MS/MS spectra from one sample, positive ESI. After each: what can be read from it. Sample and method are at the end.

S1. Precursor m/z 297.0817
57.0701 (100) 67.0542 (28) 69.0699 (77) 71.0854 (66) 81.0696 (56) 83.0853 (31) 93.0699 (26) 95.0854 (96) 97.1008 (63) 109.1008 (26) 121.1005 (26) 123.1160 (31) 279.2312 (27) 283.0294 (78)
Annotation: Fragments with one fitting formula: 95.0854 C7H11+, 93.0699 C7H9+, 83.0853 C6H11+, 81.0696 C6H9+, 71.0854 C5H11+, 69.0699 C5H9+, 67.0542 C5H7+, 57.0701 C4H9+. Retention 0.2 min.

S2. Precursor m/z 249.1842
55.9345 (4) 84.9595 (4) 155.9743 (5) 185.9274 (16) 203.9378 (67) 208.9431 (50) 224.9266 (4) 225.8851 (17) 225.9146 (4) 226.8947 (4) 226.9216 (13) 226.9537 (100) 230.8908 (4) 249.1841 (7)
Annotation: Ion formula C16H25O2+; adduct and structure open. A better scan would help confirm this. Much of the strong signal is not assigned to this ion. Retention 0.2 min.

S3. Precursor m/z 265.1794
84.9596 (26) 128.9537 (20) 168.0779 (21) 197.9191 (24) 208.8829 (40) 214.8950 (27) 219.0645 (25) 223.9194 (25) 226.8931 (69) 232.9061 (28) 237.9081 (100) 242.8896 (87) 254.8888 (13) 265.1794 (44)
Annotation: Tentative composition C16H25O3+. A better scan would help confirm this. Much of the strong signal is not assigned to this ion. Retention 0.2 min.

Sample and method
MS platform: Q Exactive
This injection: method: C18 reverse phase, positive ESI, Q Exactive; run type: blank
Data set: Chemical and Genetic Fungal Diversity
Keywords: LCMS, ALTERNARIA
MassIVE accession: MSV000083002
